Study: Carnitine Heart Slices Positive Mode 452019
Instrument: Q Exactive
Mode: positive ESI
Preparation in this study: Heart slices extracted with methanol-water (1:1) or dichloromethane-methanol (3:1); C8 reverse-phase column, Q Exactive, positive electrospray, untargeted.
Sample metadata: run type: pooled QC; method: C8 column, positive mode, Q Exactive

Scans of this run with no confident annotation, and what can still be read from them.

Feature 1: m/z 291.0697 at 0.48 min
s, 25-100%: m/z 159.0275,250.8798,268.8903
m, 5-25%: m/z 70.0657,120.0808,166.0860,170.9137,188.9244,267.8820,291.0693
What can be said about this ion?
Likely Inosine, O=c1nc[nH]c2c1ncn2C1OC(CO)C(O)C1O (C10H12N4O5, [M+Na]+).

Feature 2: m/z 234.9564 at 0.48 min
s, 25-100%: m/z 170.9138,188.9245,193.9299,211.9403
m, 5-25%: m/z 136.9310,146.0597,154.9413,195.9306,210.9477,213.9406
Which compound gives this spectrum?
Likely inorganic or metal-containing ion. (p = 0.80)

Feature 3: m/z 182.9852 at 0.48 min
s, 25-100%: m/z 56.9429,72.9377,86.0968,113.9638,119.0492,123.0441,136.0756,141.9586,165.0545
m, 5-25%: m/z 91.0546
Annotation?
Likely inorganic or metal-containing ion. (p = 0.80)

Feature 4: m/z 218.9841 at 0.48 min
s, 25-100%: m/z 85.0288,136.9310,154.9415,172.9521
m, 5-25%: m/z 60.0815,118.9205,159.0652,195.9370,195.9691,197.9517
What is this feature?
Likely inorganic or metal-containing ion. A better scan would help confirm this. (p = 0.78)

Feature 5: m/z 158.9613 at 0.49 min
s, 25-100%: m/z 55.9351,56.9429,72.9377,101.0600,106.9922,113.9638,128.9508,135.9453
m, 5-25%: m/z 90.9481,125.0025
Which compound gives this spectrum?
Likely inorganic or metal-containing ion. (p = 0.80)

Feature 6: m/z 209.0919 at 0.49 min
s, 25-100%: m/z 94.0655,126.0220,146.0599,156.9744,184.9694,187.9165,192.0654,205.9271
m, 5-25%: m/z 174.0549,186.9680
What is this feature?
Likely Kynurenine, Nc1ccccc1C(=O)CC(N)C(=O)O (C10H12N2O3, [M+H]+). Class: Organooxygen compounds. (p = 0.84).
Fragment ions: 192.0654 C10H10NO3+; 174.0549 C10H8NO2+; 146.0599 C9H8NO+; 94.0655 C6H8N+ from *c1ccccc1N
Possible structures for C10H12N2O3 [M+H]+ (probability): Kynurenine, Nc1ccccc1C(=O)CC(N)C(=O)O, p=84%; not listed, p=16%

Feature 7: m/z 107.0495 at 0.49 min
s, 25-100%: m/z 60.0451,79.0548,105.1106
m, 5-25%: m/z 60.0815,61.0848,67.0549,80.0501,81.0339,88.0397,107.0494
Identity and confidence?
The ion is C7H7O+. May be an in-source fragment. Some main peaks are unassigned, so the spectrum may be mixed.

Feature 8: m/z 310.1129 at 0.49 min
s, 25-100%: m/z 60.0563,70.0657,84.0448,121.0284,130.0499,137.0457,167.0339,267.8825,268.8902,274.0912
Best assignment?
Tentatively N-acetylneuraminate, CC(=O)NC1C(O)CC(O)(C(=O)O)OC1C(O)C(O)CO or a related isomer (C11H19NO9, [M+H]+). A better scan would help confirm this. (p = 0.60).
Fragment ions: 167.0339 C8H7O4+; 137.0457 C4H9O5+; 130.0499 C5H8NO3+; 121.0284 C7H5O2+; 84.0448 C4H6NO+; 70.0657 C4H8N+
Possible structures for C11H19NO9 [M+H]+ (probability): N-acetylneuraminate, CC(=O)NC1C(O)CC(O)(C(=O)O)OC1C(O)C(O)CO, p=25%; Aceneuramic acid, CC(=O)NC(C(O)CC(=O)C(=O)O)C(O)C(O)C(O)CO, p=7%; not listed, p=68%

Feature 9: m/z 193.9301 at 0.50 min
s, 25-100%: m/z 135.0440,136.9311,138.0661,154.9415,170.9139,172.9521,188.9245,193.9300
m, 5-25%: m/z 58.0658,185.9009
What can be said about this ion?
Likely iron adduct ion: FeC3H5NO3Cl+. A better scan would help confirm this. (p = 0.80)

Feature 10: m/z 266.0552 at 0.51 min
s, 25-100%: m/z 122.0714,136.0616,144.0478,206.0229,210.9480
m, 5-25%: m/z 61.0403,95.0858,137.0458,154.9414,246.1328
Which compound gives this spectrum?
By mass alone: 122.0714 C6H8N3+.

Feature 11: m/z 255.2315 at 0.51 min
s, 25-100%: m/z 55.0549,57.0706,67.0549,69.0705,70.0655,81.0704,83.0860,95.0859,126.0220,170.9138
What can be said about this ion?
By mass alone: 95.0859 C7H11+, 83.0860 C6H11+, 81.0704 C6H9+, 69.0705 C5H9+, 67.0549 C5H7+, 57.0706 C4H9+, 55.0549 C4H7+.

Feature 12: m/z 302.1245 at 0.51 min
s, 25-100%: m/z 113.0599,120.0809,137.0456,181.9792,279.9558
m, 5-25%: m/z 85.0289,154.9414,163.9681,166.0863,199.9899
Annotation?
By mass alone: 120.0809 C8H10N+, 113.0599 C6H9O2+, 85.0289 C4H5O2+. Possible markers: 120.0809 (phenylalanine immonium).

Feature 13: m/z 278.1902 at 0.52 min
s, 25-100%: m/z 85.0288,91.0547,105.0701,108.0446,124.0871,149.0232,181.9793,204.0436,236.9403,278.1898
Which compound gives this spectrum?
The ion is C20H24N+. A better scan would help confirm this. Some main peaks are unassigned, so the spectrum may be mixed.

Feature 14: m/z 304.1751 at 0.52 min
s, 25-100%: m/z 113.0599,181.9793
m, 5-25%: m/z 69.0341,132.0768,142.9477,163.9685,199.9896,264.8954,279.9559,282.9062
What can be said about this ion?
[M+NH4]+ of C14H22O6; best candidate, uncertain: C=C(C)C(=O)OCCOCCOCCOC(=O)C(=C)C. Class: Carboxylic acids and derivatives. (p = 0.50).
Fragment ions: 113.0599 C6H9O2+; 69.0341 C4H5O+
Possible structures for C14H22O6 [M+NH4]+ (probability): C=C(C)C(=O)OCCOCCOCCOC(=O)C(=C)C, p=50%; not listed, p=50%

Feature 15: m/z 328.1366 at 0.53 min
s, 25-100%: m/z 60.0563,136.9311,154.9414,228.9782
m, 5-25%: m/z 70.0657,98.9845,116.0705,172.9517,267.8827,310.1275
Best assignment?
Mass differences fit H2O to 310.1275. By mass alone: 116.0705 C5H10NO2+, 70.0657 C4H8N+.

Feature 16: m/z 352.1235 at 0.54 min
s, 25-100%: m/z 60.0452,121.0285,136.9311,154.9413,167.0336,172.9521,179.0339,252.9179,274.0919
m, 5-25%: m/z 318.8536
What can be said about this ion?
Ion C13H22NO10+, likely [M+H]+ of C13H21NO10; structure open.

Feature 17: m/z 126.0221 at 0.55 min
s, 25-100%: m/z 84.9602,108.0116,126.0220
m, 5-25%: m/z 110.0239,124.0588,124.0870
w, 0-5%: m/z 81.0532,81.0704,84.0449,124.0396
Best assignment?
The ion is C2H8NO3S+.

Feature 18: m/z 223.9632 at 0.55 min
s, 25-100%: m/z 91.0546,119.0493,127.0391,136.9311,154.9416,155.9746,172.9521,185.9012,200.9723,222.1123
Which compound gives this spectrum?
No annotation.

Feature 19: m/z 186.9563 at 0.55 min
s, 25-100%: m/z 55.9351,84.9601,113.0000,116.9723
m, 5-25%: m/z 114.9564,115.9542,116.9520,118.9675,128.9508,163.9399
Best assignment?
Likely inorganic or metal-containing ion. (p = 0.80)

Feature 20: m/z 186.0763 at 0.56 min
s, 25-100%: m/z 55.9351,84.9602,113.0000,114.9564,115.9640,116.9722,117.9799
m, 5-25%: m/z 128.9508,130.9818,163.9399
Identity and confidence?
Ion formula probably C8H12NO4+. This spectrum alone may not be enough to confirm it. Some main peaks are unassigned, so the spectrum may be mixed.

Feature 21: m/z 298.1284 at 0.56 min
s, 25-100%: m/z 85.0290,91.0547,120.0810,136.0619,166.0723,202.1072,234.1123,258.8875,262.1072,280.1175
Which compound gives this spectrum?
Ion C14H20NO6+, likely [M+H]+ of C14H19NO6; structure open. A better scan would help confirm this. (p = 0.90).
Fragment ions: 280.1175 C14H18NO5+; 262.1072 C14H16NO4+; 234.1123 C13H16NO3+; 202.1072 C9H16NO4+; 166.0723 C5H12NO5+; 120.0810 C8H10N+; 91.0547 C7H7+; 85.0290 C4H5O2+
Possible structures for C14H19NO6 [M+H]+ (probability): O=C(O)C(Cc1ccccc1)NCC(=O)C(O)C(O)CO, p=16%; O=C(O)C(Cc1ccccc1)NCC1(O)OCC(O)C1O, p=12%; not listed, p=72%

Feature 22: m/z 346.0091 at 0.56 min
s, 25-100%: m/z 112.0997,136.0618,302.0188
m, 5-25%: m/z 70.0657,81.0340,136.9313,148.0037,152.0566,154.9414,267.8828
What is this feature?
By mass alone: 81.0340 C5H5O+, 70.0657 C4H8N+.

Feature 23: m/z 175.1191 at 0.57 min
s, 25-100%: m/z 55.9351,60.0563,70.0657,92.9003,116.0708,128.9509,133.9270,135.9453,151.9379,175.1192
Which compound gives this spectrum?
Tentatively Arginine, NC(N)=NCCCC(N)C(=O)O or a related isomer (C6H14N4O2, [M+H]+). Some main peaks are unassigned, so the spectrum may be mixed.

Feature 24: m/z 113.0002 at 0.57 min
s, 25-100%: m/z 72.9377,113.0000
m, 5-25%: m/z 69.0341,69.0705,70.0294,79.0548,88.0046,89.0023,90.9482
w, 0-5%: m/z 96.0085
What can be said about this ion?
No confident match or formula.

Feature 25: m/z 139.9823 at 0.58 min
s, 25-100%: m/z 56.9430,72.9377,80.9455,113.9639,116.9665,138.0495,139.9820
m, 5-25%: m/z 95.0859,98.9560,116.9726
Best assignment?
Likely inorganic or metal-containing ion. (p = 0.80)

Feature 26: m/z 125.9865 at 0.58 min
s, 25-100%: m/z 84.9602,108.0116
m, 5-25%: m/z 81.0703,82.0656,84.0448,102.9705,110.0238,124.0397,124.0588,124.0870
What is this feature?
Not annotated.

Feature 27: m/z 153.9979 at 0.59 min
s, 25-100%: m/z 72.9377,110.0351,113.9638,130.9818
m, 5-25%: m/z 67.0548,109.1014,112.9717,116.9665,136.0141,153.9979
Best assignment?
Likely inorganic or metal-containing ion. A better scan would help confirm this. (p = 0.78)

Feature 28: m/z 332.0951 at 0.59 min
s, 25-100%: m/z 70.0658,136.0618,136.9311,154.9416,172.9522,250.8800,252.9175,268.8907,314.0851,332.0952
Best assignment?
Ion formula probably C11H19NNaO9+. A better scan would help confirm this.

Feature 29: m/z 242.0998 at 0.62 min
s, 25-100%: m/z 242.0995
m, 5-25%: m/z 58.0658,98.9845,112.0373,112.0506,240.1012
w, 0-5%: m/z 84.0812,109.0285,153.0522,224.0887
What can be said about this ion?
[M+Na]+ of C9H17NO5; best candidate, uncertain: pantothenic acid, CC(C)(CO)C(O)C(=O)NCCC(=O)O. A better scan would help confirm this. (p = 0.58).
Fragment ions: 242.0995 C9H17NNaO5+ precursor; 153.0522 C6H10NaO3+; 112.0373 C3H7NNaO2+; 109.0285 C6H5O2+; 84.0812 C5H10N+; 58.0658 C3H8N+
Possible structures for C9H17NO5 [M+Na]+ (probability): pantothenic acid, CC(C)(CO)C(O)C(=O)NCCC(=O)O, p=58%; not listed, p=42%

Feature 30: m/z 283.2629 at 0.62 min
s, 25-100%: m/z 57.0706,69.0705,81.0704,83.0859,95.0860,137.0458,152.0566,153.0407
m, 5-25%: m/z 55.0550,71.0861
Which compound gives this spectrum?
The ion is C18H35O2+. (p = 1.00).
Fragment ions: 95.0860 C7H11+; 83.0859 C6H11+; 81.0704 C6H9+; 71.0861 C5H11+; 69.0705 C5H9+; 57.0706 C4H9+; 55.0550 C4H7+
